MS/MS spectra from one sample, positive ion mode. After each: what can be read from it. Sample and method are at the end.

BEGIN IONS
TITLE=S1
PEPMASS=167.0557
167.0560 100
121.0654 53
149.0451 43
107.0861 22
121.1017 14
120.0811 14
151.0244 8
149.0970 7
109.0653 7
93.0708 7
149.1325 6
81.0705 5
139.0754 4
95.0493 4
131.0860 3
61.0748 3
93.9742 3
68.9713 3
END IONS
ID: Likely siloxane background ion. It comes off at 18.1 min.

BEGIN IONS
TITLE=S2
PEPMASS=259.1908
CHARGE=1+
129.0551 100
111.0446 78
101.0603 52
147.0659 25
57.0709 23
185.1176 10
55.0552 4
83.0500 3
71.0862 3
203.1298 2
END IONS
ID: [M+H]+ of C14H26O4; probably Mono(2-ethylhexyl) adipate, CCCCC(CC)COC(=O)CCCCC(=O)O or a near isomer. Likely class: Fatty Acyls. It comes off at 18.1 min.
Structure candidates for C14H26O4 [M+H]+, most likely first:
Mono(2-ethylhexyl) adipate, CCCCC(CC)COC(=O)CCCCC(=O)O 0.40
Diisobutyl adipate, CC(C)COC(=O)CCCCC(=O)OCC(C)C 0.04
other 0.56
Peak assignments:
m/z 185.1176 C10H17O3+ (C4H10O lost)
m/z 147.0659 C6H11O4+
m/z 129.0551 C6H9O3+
m/z 111.0446 C6H7O2+
m/z 101.0603 C5H9O2+
m/z 57.0709 C4H9+

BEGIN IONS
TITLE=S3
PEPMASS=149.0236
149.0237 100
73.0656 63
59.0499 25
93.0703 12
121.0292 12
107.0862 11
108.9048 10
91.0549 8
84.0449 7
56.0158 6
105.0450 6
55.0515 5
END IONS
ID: Ion formula probably C8H5O3+. A better scan would help confirm this. It comes off at 18.1 min.

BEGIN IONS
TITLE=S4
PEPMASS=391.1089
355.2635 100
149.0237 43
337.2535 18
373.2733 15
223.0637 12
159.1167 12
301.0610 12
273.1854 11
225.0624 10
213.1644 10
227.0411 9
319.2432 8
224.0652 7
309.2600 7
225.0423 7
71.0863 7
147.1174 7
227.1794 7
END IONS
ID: Fragments with one fitting formula: 159.1167 C12H15+, 147.1174 C11H15+, 71.0863 C5H11+. It comes off at 18.2 min.

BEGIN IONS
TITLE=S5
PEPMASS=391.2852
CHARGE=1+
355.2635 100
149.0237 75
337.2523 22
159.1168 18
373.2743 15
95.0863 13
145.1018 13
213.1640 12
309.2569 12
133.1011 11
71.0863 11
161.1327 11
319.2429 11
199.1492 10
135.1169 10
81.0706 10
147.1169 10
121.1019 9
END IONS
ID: [M+H]+ of C24H38O4; probably 12-Ketolithocholic acid, CC(CCC(=O)O)C1CCC2C3CCC4CC(O)CCC4(C)C3CC(=O)C12C or a near isomer. Likely class: Steroids and steroid derivatives. It comes off at 18.2 min.
Structure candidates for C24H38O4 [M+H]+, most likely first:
12-Ketolithocholic acid, CC(CCC(=O)O)C1CCC2C3CCC4CC(O)CCC4(C)C3CC(=O)C12C 0.28
3beta-Hydroxy-11-oxo-5beta-cholan-24-oic Acid, CC(CCC(=O)O)C1CCC2C3CCC4CC(O)CCC4(C)C3C(=O)CC12C 0.12
3alpha,7beta-Dihydroxy-5beta-chol-22-en-24-oic Acid, CC(C=CC(=O)O)C1CCC2C3C(O)CC4CC(O)CCC4(C)C3CCC12C 0.06
7beta-Hydroxy-12-oxo-5beta-cholan-24-oic Acid, CC(CCC(=O)O)C1CCC2C3C(O)CC4CCCCC4(C)C3CC(=O)C12C 0.05
other 0.49
Peak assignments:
m/z 373.2743 C24H37O3+ (H2O lost)
m/z 355.2635 C24H35O2+ (2 H2O lost)
m/z 337.2523 C24H33O+ (3 H2O lost)
m/z 319.2429 C24H31+ (H8O4 lost)
m/z 213.1640 C16H21+
m/z 199.1492 C15H19+
m/z 161.1327 C12H17+
m/z 159.1168 C12H15+
m/z 149.0237 C8H5O3+
m/z 147.1169 C11H15+
m/z 145.1018 C11H13+
m/z 135.1169 C10H15+
m/z 133.1011 C10H13+
m/z 121.1019 C9H13+
m/z 95.0863 C7H11+
m/z 81.0706 C6H9+
m/z 71.0863 C5H11+

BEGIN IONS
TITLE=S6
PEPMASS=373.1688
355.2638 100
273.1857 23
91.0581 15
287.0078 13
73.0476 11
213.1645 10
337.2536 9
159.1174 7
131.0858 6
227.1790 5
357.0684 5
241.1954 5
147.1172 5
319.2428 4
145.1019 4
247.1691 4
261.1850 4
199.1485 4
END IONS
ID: Fragments with one fitting formula: 159.1174 C12H15+, 131.0858 C10H11+. It comes off at 18.2 min.

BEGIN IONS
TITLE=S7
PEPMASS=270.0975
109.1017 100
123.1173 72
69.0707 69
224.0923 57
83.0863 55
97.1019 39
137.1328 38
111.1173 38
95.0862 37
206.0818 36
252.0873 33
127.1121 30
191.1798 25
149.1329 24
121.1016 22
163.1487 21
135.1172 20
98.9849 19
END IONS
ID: Likely formula C12H15NO6 ([M+H]+, ion C12H16NO6+). A better scan would help confirm this. It comes off at 18.2 min.
Peak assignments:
m/z 252.0873 C12H14NO5+ (H2O lost)
m/z 224.0923 C11H14NO4+ (CH2O2 lost)
m/z 206.0818 C11H12NO3+ (CH2O2 + H2O lost)
m/z 135.1172 C10H15+
m/z 123.1173 C9H15+
m/z 121.1016 C9H13+
m/z 109.1017 C8H13+
m/z 97.1019 C7H13+
m/z 95.0862 C7H11+
m/z 83.0863 C6H11+
m/z 69.0707 C5H9+

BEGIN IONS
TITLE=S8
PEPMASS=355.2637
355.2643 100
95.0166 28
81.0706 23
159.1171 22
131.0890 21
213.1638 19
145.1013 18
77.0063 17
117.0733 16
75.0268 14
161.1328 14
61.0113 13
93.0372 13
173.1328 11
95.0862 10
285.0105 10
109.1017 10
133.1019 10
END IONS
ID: Likely formula C24H38O4 ([M+H-2H2O]+, ion C24H35O2+). It comes off at 18.2 min.
Structure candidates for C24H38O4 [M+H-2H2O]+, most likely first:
3a,7k-chenodeoxy-cholic-acid, CC(CCC(=O)O)C1CCC2C3C(=O)CC4CC(O)CCC4(C)C3CCC12C 0.05
3alpha,12beta-Dihydroxy-5beta-chol-6-en-24-oic Acid, CC(CCC(=O)O)C1CCC2C3C=CC4CC(O)CCC4(C)C3CC(O)C12C 0.04
7alpha,12alpha-Dihydroxy-5beta-chol-2-en-24-oic Acid, CC(CCC(=O)O)C1CCC2C3C(O)CC4CC=CCC4(C)C3CC(O)C12C 0.04
CC(CCC(=O)O)C1CCC2C3CC(=O)C4CC(O)CCC4(C)C3CCC12C 0.03
other 0.84
Peak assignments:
m/z 355.2643 C24H35O2+ precursor
m/z 213.1638 C16H21+
m/z 173.1328 C13H17+
m/z 161.1328 C12H17+
m/z 159.1171 C12H15+
m/z 145.1013 C11H13+
m/z 133.1019 C10H13+
m/z 109.1017 C8H13+
m/z 95.0862 C7H11+
m/z 81.0706 C6H9+

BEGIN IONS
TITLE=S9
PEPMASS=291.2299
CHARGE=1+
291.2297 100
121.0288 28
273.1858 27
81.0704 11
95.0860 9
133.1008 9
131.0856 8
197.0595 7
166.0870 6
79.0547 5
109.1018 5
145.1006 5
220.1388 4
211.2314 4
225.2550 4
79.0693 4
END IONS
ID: The ion is C17H32NaO2+. Another ion of the same compound would help confirm this. It comes off at 18.2 min.

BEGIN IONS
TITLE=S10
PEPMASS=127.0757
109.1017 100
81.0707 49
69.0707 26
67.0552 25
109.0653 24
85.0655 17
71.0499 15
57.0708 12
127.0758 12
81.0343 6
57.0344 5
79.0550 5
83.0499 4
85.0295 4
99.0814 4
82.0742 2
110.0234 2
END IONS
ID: Likely formula C7H10O2 ([M+H]+, ion C7H11O2+). It comes off at 18.3 min.
Peak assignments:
m/z 127.0758 C7H11O2+ precursor
m/z 109.0653 C7H9O+ (H2O lost)
m/z 85.0655 C5H9O+ (C2H2O lost)
m/z 85.0295 C4H5O2+ (C3H6 lost)
m/z 83.0499 C5H7O+ (C2H4O lost)
m/z 81.0707 C6H9+ (CH2O2 lost)
m/z 81.0343 C5H5O+ (C2H6O lost)
m/z 79.0550 C6H7+ (CH4O2 lost)
m/z 71.0499 C4H7O+ (C3H4O lost)
m/z 69.0707 C5H9+ (C2H2O2 lost)
m/z 67.0552 C5H7+ (C2H4O2 lost)
m/z 57.0708 C4H9+ (C3H2O2 lost)
m/z 57.0344 C3H5O+ (C4H6O lost)

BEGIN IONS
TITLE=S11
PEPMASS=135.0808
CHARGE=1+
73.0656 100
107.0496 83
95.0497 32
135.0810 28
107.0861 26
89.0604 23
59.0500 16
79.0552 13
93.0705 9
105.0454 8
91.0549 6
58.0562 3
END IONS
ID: The ion is C9H11O+. It comes off at 18.3 min.
Peak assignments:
m/z 135.0810 C9H11O+ precursor
m/z 107.0861 C8H11+ (CO lost)
m/z 107.0496 C7H7O+ (C2H4 lost)
m/z 95.0497 C6H7O+ (C3H4 lost)
m/z 93.0705 C7H9+ (C2H2O lost)
m/z 91.0549 C7H7+ (C2H4O lost)
m/z 79.0552 C6H7+ (C3H4O lost)
m/z 59.0500 C3H7O+ (C6H4 lost)

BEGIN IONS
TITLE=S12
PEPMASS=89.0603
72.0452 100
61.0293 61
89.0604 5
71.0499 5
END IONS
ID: Likely formula C4H8O2 ([M+H]+, ion C4H9O2+). Much of the strong signal is not assigned to this ion. It comes off at 18.3 min.

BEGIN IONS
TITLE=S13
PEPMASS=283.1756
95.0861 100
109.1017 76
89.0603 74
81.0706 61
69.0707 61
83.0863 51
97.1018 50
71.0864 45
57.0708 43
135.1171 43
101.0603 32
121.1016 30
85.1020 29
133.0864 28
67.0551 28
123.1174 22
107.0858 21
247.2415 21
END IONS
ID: Likely formula C12H26O7 ([M+H]+, ion C12H27O7+). It comes off at 18.3 min.
Structure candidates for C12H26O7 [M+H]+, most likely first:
Hexaethylene glycol, OCCOCCOCCOCCOCCOCCO 0.29
other 0.71
Peak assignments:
m/z 135.1171 C10H15+
m/z 133.0864 C6H13O3+
m/z 123.1174 C9H15+
m/z 121.1016 C9H13+
m/z 109.1017 C8H13+
m/z 107.0858 C8H11+
m/z 101.0603 C5H9O2+
m/z 97.1018 C7H13+
m/z 95.0861 C7H11+
m/z 89.0603 C4H9O2+
m/z 85.1020 C6H13+
m/z 83.0863 C6H11+
m/z 81.0706 C6H9+
m/z 71.0864 C5H11+
m/z 69.0707 C5H9+
m/z 67.0551 C5H7+
m/z 57.0708 C4H9+

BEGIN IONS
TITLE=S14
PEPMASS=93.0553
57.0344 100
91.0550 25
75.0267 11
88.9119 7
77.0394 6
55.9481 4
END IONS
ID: Ion formula probably C3H9O3+. It comes off at 18.3 min.
Structure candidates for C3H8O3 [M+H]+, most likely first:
Glycerol, OCC(O)CO 0.42
propane-1,1,2-triol, CC(O)C(O)O 0.10
other 0.48
Peak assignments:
m/z 57.0344 C3H5O+ (2 H2O lost)

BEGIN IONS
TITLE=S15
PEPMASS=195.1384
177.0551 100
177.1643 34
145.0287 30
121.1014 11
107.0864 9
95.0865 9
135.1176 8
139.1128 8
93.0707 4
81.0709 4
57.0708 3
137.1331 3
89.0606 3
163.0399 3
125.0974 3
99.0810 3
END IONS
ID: Likely formula C12H18O2 ([M+H]+, ion C12H19O2+). Much of the strong signal is not assigned to this ion. It comes off at 18.3 min.

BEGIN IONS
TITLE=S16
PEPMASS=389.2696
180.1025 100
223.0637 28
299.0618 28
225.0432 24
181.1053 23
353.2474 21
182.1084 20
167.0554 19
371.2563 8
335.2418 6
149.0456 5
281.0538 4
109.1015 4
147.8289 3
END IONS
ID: Ion formula probably C24H37O4+. Much of the strong signal is not assigned to this ion. It comes off at 18.4 min.

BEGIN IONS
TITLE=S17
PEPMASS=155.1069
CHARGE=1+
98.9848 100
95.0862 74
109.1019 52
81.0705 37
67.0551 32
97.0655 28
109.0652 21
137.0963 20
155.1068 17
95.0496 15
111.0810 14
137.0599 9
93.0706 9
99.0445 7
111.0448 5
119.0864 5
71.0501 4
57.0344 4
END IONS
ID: Likely formula C9H14O2 ([M+H]+, ion C9H15O2+). It comes off at 18.4 min.
Peak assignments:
m/z 155.1068 C9H15O2+ precursor
m/z 137.0963 C9H13O+ (H2O lost)
m/z 119.0864 C9H11+ (2 H2O lost)
m/z 111.0810 C7H11O+ (C2H4O lost)
m/z 111.0448 C6H7O2+ (C3H8 lost)
m/z 109.1019 C8H13+ (CH2O2 lost)
m/z 109.0652 C7H9O+ (C2H6O lost)
m/z 99.0445 C5H7O2+ (C4H8 lost)
m/z 97.0655 C6H9O+ (C3H6O lost)
m/z 95.0862 C7H11+ (C2H4O2 lost)
m/z 95.0496 C6H7O+ (C3H8O lost)
m/z 93.0706 C7H9+ (C2H6O2 lost)
m/z 81.0705 C6H9+ (C3H6O2 lost)
m/z 71.0501 C4H7O+ (C5H8O lost)
m/z 67.0551 C5H7+ (C4H8O2 lost)
m/z 57.0344 C3H5O+ (C6H10O lost)

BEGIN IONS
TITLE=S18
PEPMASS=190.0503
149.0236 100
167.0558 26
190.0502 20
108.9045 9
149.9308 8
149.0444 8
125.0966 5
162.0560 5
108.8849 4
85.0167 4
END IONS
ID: Ion formula probably C10H8NO3+. Another ion of the same compound would help confirm this. It comes off at 18.5 min.
Peak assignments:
m/z 190.0502 C10H8NO3+ precursor
m/z 162.0560 C9H8NO2+ (CO lost)
m/z 149.0236 C8H5O3+ (C2H3N lost)

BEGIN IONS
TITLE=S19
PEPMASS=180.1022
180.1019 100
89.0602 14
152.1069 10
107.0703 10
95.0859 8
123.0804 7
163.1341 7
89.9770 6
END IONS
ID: Likely formula C10H13NO2 ([M+H]+, ion C10H14NO2+). It comes off at 18.5 min.
Structure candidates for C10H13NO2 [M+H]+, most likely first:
5-ethenyl-4-methyl-6-prop-1-en-2-yl-1,4-oxazin-3-one, C=CC1=C(C(=C)C)OCC(=O)N1C 0.40
fusaric acid, CCCCc1ccc(C(=O)O)nc1 0.06
XMC, CNC(=O)Oc1cc(C)cc(C)c1 0.05
other 0.49
Peak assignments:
m/z 180.1019 C10H14NO2+ precursor
m/z 152.1069 C9H14NO+ (CO lost)
m/z 123.0804 C8H11O+ (C2H3NO lost)
m/z 95.0859 C7H11+ (C3H3NO2 lost)

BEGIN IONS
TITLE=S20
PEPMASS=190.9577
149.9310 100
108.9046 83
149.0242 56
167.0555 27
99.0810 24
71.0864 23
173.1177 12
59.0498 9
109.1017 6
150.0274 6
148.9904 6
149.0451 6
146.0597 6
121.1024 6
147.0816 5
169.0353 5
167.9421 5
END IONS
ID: No annotation. It comes off at 18.5 min.

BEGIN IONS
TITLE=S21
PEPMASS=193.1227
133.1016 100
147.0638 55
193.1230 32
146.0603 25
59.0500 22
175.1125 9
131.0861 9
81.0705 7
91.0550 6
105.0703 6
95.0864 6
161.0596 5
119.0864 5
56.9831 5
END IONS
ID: Likely formula C12H16O2 ([M+H]+, ion C12H17O2+). It comes off at 18.5 min.
Peak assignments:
m/z 193.1230 C12H17O2+ precursor
m/z 175.1125 C12H15O+ (H2O lost)
m/z 133.1016 C10H13+ (C2H4O2 lost)
m/z 131.0861 C10H11+ (C2H6O2 lost)
m/z 119.0864 C9H11+ (C3H6O2 lost)
m/z 105.0703 C8H9+ (C4H8O2 lost)
m/z 95.0864 C7H11+ (C5H6O2 lost)
m/z 91.0550 C7H7+
m/z 81.0705 C6H9+
m/z 59.0500 C3H7O+

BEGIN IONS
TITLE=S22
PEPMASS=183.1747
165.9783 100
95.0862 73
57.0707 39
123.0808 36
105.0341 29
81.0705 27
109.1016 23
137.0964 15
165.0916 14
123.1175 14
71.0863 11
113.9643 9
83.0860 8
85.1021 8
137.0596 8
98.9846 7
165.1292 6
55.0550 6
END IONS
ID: Likely formula C12H22O ([M+H]+, ion C12H23O+). It comes off at 18.5 min.

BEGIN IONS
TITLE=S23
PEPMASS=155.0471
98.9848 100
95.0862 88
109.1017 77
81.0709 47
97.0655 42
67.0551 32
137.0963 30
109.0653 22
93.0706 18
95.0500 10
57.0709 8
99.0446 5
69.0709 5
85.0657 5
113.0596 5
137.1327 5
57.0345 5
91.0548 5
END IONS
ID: Precursor loses C4H8 to 98.9848. Fragments with one fitting formula: 99.0446 C5H7O2+, 67.0551 C5H7+, 57.0709 C4H9+. It comes off at 18.6 min.

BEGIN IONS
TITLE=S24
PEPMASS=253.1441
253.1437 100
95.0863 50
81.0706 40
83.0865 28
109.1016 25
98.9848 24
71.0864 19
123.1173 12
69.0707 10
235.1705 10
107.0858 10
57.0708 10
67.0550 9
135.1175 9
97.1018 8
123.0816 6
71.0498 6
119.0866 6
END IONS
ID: Ion formula probably C14H21O4+. It comes off at 18.6 min.
Peak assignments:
m/z 253.1437 C14H21O4+ precursor
m/z 135.1175 C10H15+
m/z 123.1173 C9H15+
m/z 123.0816 C8H11O+
m/z 119.0866 C9H11+
m/z 109.1016 C8H13+
m/z 107.0858 C8H11+
m/z 97.1018 C7H13+
m/z 95.0863 C7H11+
m/z 83.0865 C6H11+
m/z 81.0706 C6H9+
m/z 71.0864 C5H11+
m/z 71.0498 C4H7O+
m/z 69.0707 C5H9+
m/z 67.0550 C5H7+
m/z 57.0708 C4H9+

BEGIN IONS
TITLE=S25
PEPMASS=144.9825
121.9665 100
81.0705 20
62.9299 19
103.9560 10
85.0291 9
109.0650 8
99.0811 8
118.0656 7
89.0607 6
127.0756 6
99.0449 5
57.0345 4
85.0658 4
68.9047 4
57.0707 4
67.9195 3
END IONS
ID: Likely inorganic or metal-containing ion. A better scan would help confirm this. It comes off at 18.6 min.

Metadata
Source: Mus musculus
MS platform: Q-Exactive
Study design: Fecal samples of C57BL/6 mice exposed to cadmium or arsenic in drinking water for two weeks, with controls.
Time: 2 weeks exposure
Method: nanoLC Q-Exactive positive DDA
Material: feces
Medium: drinking water
Strain: C57BL/6
Dataset: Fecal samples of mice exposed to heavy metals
